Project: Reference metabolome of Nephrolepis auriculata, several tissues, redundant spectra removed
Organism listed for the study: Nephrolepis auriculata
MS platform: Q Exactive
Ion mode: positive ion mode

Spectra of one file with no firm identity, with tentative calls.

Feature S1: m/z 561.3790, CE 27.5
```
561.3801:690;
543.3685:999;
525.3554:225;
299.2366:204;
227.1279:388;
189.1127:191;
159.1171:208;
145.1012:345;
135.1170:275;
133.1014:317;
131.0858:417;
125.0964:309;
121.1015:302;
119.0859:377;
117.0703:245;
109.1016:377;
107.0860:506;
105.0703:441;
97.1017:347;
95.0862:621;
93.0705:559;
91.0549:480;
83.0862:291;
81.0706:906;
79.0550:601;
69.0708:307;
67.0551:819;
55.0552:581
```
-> C33H53O7+; most likely C33H52O7 as [M+H]+. No structure assigned. (p = 0.75).
Assigned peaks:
m/z 55.0552 C4H7+
m/z 67.0551 C5H7+
m/z 69.0708 C5H9+
m/z 79.0550 C6H7+
m/z 81.0706 C6H9+
m/z 83.0862 C6H11+
m/z 91.0549 C7H7+
m/z 93.0705 C7H9+
m/z 95.0862 C7H11+
m/z 97.1017 C7H13+
m/z 105.0703 C8H9+
m/z 107.0860 C8H11+
m/z 109.1016 C8H13+
m/z 117.0703 C9H9+
m/z 119.0859 C9H11+
m/z 121.1015 C9H13+
m/z 125.0964 C8H13O+
m/z 131.0858 C10H11+
m/z 133.1014 C10H13+
m/z 135.1170 C10H15+
m/z 145.1012 C11H13+
m/z 159.1171 C12H15+
m/z 189.1127 C9H17O4+
m/z 227.1279 C12H19O4+
m/z 543.3685 C33H51O6+ (loss of H2O)
m/z 561.3801 C33H53O7+ (precursor)

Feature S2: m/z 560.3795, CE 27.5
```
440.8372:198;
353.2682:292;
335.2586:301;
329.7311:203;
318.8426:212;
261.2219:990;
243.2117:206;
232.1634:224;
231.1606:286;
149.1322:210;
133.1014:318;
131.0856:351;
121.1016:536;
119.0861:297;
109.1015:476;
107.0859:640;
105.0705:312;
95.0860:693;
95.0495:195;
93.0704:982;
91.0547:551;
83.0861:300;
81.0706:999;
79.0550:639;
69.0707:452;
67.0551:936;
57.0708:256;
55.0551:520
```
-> By mass alone: 133.1014 C10H13+, 131.0856 C10H11+, 121.1016 C9H13+, 119.0861 C9H11+, 109.1015 C8H13+, 107.0859 C8H11+, 105.0705 C8H9+, 95.0860 C7H11+, 95.0495 C6H7O+, 93.0704 C7H9+, 91.0547 C7H7+, 83.0861 C6H11+, 81.0706 C6H9+. Commonly read as 91.0547 (benzyl or tropylium), though other structures fit. Formula candidates: C29H54NO9+ (71% of fragment height).

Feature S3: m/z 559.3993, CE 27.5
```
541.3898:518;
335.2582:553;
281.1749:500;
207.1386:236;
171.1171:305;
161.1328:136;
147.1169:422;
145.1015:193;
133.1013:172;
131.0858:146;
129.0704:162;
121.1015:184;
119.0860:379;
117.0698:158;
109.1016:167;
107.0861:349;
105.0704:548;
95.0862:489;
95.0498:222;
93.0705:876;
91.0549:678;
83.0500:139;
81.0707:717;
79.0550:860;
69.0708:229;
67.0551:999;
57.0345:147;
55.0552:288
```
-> Best ion formula, uncertain: C34H55O6+. (p = 0.81).
Assigned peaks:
m/z 55.0552 C4H7+
m/z 57.0345 C3H5O+
m/z 67.0551 C5H7+
m/z 69.0708 C5H9+
m/z 79.0550 C6H7+
m/z 81.0707 C6H9+
m/z 83.0500 C5H7O+
m/z 91.0549 C7H7+
m/z 93.0705 C7H9+
m/z 95.0498 C6H7O+
m/z 95.0862 C7H11+
m/z 105.0704 C8H9+
m/z 107.0861 C8H11+
m/z 109.1016 C8H13+
m/z 117.0698 C9H9+
m/z 119.0860 C9H11+
m/z 121.1015 C9H13+
m/z 129.0704 C10H9+
m/z 131.0858 C10H11+
m/z 133.1013 C10H13+
m/z 145.1015 C11H13+
m/z 147.1169 C11H15+
m/z 161.1328 C12H17+
m/z 171.1171 C13H15+
m/z 207.1386 C13H19O2+
m/z 281.1749 C16H25O4+
m/z 335.2582 C21H35O3+
m/z 541.3898 C34H53O5+ (loss of H2O)

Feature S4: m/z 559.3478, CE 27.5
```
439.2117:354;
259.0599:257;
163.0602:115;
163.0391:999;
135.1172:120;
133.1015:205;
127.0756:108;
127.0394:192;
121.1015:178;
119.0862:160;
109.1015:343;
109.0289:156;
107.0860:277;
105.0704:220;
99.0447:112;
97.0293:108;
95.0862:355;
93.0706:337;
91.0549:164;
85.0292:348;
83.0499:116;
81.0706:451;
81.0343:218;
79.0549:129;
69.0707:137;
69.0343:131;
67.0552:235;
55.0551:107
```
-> By mass alone: 135.1172 C10H15+, 133.1015 C10H13+, 127.0756 C7H11O2+, 127.0394 C6H7O3+, 121.1015 C9H13+, 119.0862 C9H11+, 109.1015 C8H13+, 109.0289 C6H5O2+, 107.0860 C8H11+, 105.0704 C8H9+, 99.0447 C5H7O2+, 95.0862 C7H11+, 93.0706 C7H9+, 91.0549 C7H7+, 79.0549 C6H7+. Commonly read as 91.0549 (benzyl or tropylium), though other structures fit.

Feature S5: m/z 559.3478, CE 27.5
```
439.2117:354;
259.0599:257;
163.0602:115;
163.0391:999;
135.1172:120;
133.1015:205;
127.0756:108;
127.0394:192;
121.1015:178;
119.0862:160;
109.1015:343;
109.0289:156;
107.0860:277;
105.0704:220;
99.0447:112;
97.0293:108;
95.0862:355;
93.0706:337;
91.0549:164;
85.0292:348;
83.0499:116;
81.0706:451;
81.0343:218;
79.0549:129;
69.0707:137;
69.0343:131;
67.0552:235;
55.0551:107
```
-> By mass alone: 135.1172 C10H15+, 133.1015 C10H13+, 127.0756 C7H11O2+, 127.0394 C6H7O3+, 121.1015 C9H13+, 119.0862 C9H11+, 109.1015 C8H13+, 109.0289 C6H5O2+, 107.0860 C8H11+, 105.0704 C8H9+, 99.0447 C5H7O2+, 95.0862 C7H11+, 93.0706 C7H9+, 91.0549 C7H7+, 79.0549 C6H7+. Commonly read as 91.0549 (benzyl or tropylium), though other structures fit.

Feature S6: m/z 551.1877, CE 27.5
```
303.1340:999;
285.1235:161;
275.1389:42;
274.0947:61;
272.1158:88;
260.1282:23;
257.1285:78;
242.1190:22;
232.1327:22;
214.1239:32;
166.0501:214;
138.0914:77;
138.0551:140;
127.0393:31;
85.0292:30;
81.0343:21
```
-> By mass alone: 166.0501 C8H8NO3+, 138.0914 C8H12NO+, 138.0551 C7H8NO2+.

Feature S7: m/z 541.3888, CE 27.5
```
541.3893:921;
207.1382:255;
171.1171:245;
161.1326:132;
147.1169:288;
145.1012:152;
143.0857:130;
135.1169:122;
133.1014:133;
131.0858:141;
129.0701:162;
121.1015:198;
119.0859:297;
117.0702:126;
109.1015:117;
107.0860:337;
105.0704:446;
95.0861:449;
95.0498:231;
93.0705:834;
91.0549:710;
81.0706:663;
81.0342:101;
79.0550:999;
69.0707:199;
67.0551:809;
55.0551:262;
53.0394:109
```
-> Best ion formula, uncertain: C34H53O5+.
Assigned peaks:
m/z 53.0394 C4H5+
m/z 55.0551 C4H7+
m/z 67.0551 C5H7+
m/z 69.0707 C5H9+
m/z 79.0550 C6H7+
m/z 81.0342 C5H5O+
m/z 81.0706 C6H9+
m/z 91.0549 C7H7+
m/z 93.0705 C7H9+
m/z 95.0498 C6H7O+
m/z 95.0861 C7H11+
m/z 105.0704 C8H9+
m/z 107.0860 C8H11+
m/z 109.1015 C8H13+
m/z 117.0702 C9H9+
m/z 119.0859 C9H11+
m/z 121.1015 C9H13+
m/z 129.0701 C10H9+
m/z 131.0858 C10H11+
m/z 133.1014 C10H13+
m/z 135.1169 C10H15+
m/z 143.0857 C11H11+
m/z 145.1012 C11H13+
m/z 147.1169 C11H15+
m/z 161.1326 C12H17+
m/z 171.1171 C13H15+
m/z 207.1382 C13H19O2+
m/z 541.3893 C34H53O5+ (precursor)

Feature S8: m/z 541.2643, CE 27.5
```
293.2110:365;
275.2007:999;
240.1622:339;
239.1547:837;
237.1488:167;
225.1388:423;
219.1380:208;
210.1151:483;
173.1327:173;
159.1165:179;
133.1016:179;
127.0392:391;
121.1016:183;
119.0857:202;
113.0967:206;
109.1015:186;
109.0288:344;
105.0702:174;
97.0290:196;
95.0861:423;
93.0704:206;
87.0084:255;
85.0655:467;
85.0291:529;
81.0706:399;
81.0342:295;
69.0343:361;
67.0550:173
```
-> By mass alone: 173.1327 C13H17+, 133.1016 C10H13+, 127.0392 C6H7O3+, 121.1016 C9H13+, 119.0857 C9H11+, 113.0967 C7H13O+, 109.1015 C8H13+, 109.0288 C6H5O2+, 105.0702 C8H9+, 97.0290 C5H5O2+, 95.0861 C7H11+, 93.0704 C7H9+, 87.0084 C3H3O3+, 85.0655 C5H9O+, 85.0291 C4H5O2+, 81.0706 C6H9+.

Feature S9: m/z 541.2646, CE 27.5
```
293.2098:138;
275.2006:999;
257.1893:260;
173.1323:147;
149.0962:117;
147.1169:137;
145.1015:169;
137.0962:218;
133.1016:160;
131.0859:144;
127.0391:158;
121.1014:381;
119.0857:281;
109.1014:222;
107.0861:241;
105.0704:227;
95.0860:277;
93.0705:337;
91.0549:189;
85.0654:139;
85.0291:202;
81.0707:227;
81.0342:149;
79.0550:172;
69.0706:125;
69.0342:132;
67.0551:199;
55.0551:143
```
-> C27H41O11+; most likely C27H40O11 as [M+H]+. No structure assigned. (p = 0.78).
Assigned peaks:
m/z 55.0551 C4H7+
m/z 67.0551 C5H7+
m/z 69.0342 C4H5O+
m/z 69.0706 C5H9+
m/z 79.0550 C6H7+
m/z 81.0342 C5H5O+
m/z 81.0707 C6H9+
m/z 85.0291 C4H5O2+
m/z 85.0654 C5H9O+
m/z 91.0549 C7H7+
m/z 93.0705 C7H9+
m/z 95.0860 C7H11+
m/z 105.0704 C8H9+
m/z 107.0861 C8H11+
m/z 109.1014 C8H13+
m/z 119.0857 C9H11+
m/z 121.1014 C9H13+
m/z 127.0391 C6H7O3+
m/z 131.0859 C10H11+
m/z 133.1016 C10H13+
m/z 137.0962 C9H13O+
m/z 145.1015 C11H13+
m/z 147.1169 C11H15+
m/z 149.0962 C10H13O+
m/z 173.1323 C13H17+
m/z 275.2006 C18H27O2+

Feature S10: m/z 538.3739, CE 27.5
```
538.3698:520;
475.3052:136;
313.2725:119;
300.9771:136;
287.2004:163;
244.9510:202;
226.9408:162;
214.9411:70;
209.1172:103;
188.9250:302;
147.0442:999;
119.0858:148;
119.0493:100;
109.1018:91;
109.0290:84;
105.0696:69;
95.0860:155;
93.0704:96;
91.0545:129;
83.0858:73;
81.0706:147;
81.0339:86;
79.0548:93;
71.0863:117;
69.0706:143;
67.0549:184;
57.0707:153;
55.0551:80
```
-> By mass alone: 119.0858 C9H11+, 119.0493 C8H7O+, 109.1018 C8H13+, 109.0290 C6H5O2+, 95.0860 C7H11+, 93.0704 C7H9+, 91.0545 C7H7+, 83.0858 C6H11+, 81.0339 C5H5O+, 79.0548 C6H7+, 67.0549 C5H7+.

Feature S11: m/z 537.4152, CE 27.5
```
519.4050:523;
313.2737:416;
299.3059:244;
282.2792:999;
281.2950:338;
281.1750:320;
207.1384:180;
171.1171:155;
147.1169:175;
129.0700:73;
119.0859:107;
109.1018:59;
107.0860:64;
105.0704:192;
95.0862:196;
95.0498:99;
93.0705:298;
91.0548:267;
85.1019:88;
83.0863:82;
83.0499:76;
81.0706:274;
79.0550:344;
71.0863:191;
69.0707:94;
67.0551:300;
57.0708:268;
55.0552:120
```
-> Best ion formula, uncertain: C32H57O6+. (p = 0.78).
Assigned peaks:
m/z 55.0552 C4H7+
m/z 57.0708 C4H9+
m/z 67.0551 C5H7+
m/z 69.0707 C5H9+
m/z 71.0863 C5H11+
m/z 79.0550 C6H7+
m/z 81.0706 C6H9+
m/z 83.0499 C5H7O+
m/z 83.0863 C6H11+
m/z 85.1019 C6H13+
m/z 91.0548 C7H7+
m/z 93.0705 C7H9+
m/z 95.0498 C6H7O+
m/z 95.0862 C7H11+
m/z 105.0704 C8H9+
m/z 107.0860 C8H11+
m/z 109.1018 C8H13+
m/z 119.0859 C9H11+
m/z 129.0700 C10H9+
m/z 147.1169 C11H15+
m/z 171.1171 C13H15+
m/z 207.1384 C13H19O2+
m/z 281.1750 C16H25O4+
m/z 519.4050 C32H55O5+ (loss of H2O)

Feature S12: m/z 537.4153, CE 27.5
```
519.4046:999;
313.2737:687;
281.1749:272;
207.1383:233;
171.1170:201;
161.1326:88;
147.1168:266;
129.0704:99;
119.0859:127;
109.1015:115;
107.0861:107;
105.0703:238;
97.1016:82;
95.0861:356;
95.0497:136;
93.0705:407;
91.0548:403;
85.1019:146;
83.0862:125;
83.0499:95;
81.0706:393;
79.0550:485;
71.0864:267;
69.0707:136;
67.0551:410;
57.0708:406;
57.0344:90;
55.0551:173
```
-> Best ion formula, uncertain: C32H57O6+.
Assigned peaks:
m/z 55.0551 C4H7+
m/z 57.0344 C3H5O+
m/z 57.0708 C4H9+
m/z 67.0551 C5H7+
m/z 69.0707 C5H9+
m/z 71.0864 C5H11+
m/z 79.0550 C6H7+
m/z 81.0706 C6H9+
m/z 83.0499 C5H7O+
m/z 83.0862 C6H11+
m/z 85.1019 C6H13+
m/z 91.0548 C7H7+
m/z 93.0705 C7H9+
m/z 95.0497 C6H7O+
m/z 95.0861 C7H11+
m/z 97.1016 C7H13+
m/z 105.0703 C8H9+
m/z 107.0861 C8H11+
m/z 109.1015 C8H13+
m/z 119.0859 C9H11+
m/z 129.0704 C10H9+
m/z 147.1168 C11H15+
m/z 161.1326 C12H17+
m/z 171.1170 C13H15+
m/z 207.1383 C13H19O2+
m/z 281.1749 C16H25O4+
m/z 519.4046 C32H55O5+ (loss of H2O)

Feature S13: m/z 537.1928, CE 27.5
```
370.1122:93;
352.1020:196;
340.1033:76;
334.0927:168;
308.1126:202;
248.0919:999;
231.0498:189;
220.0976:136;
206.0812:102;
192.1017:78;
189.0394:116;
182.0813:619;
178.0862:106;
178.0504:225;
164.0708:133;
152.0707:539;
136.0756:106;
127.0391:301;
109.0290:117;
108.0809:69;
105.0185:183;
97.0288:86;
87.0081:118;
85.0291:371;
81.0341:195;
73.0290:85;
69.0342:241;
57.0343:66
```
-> By mass alone: 152.0707 C8H10NO2+, 127.0391 C6H7O3+, 109.0290 C6H5O2+, 108.0809 C7H10N+, 105.0185 C3H5O4+, 97.0288 C5H5O2+, 87.0081 C3H3O3+, 85.0291 C4H5O2+, 81.0341 C5H5O+, 73.0290 C3H5O2+.

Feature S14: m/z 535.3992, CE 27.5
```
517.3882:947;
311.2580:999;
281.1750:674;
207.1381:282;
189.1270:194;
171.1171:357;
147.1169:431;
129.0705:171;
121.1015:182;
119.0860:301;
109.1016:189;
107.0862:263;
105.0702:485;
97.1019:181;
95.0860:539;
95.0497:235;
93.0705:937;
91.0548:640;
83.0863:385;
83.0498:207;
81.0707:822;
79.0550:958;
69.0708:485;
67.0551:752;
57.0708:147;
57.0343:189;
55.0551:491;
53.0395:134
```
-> Best ion formula, uncertain: C32H55O6+. (p = 0.78).
Assigned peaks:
m/z 53.0395 C4H5+
m/z 55.0551 C4H7+
m/z 57.0343 C3H5O+
m/z 57.0708 C4H9+
m/z 67.0551 C5H7+
m/z 69.0708 C5H9+
m/z 79.0550 C6H7+
m/z 81.0707 C6H9+
m/z 83.0498 C5H7O+
m/z 83.0863 C6H11+
m/z 91.0548 C7H7+
m/z 93.0705 C7H9+
m/z 95.0497 C6H7O+
m/z 95.0860 C7H11+
m/z 97.1019 C7H13+
m/z 105.0702 C8H9+
m/z 107.0862 C8H11+
m/z 109.1016 C8H13+
m/z 119.0860 C9H11+
m/z 121.1015 C9H13+
m/z 129.0705 C10H9+
m/z 147.1169 C11H15+
m/z 171.1171 C13H15+
m/z 189.1270 C13H17O+
m/z 207.1381 C13H19O2+
m/z 281.1750 C16H25O4+

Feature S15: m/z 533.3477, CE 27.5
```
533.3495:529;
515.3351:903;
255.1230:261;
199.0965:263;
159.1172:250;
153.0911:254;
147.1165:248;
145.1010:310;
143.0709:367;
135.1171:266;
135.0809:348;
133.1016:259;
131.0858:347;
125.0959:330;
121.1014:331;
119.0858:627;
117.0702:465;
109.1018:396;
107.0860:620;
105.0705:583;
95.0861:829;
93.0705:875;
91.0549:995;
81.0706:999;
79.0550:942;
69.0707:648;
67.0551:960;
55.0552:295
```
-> Best ion formula, uncertain: C31H49O7+. (p = 0.63).
Assigned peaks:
m/z 55.0552 C4H7+
m/z 67.0551 C5H7+
m/z 69.0707 C5H9+
m/z 79.0550 C6H7+
m/z 81.0706 C6H9+
m/z 91.0549 C7H7+
m/z 93.0705 C7H9+
m/z 95.0861 C7H11+
m/z 105.0705 C8H9+
m/z 107.0860 C8H11+
m/z 109.1018 C8H13+
m/z 117.0702 C9H9+
m/z 119.0858 C9H11+
m/z 121.1014 C9H13+
m/z 125.0959 C8H13O+
m/z 131.0858 C10H11+
m/z 133.1016 C10H13+
m/z 135.0809 C9H11O+
m/z 135.1171 C10H15+
m/z 143.0709 C7H11O3+
m/z 145.1010 C11H13+
m/z 147.1165 C11H15+
m/z 153.0911 C9H13O2+
m/z 159.1172 C12H15+
m/z 199.0965 C10H15O4+
m/z 255.1230 C13H19O5+
m/z 533.3495 C31H49O7+ (precursor)
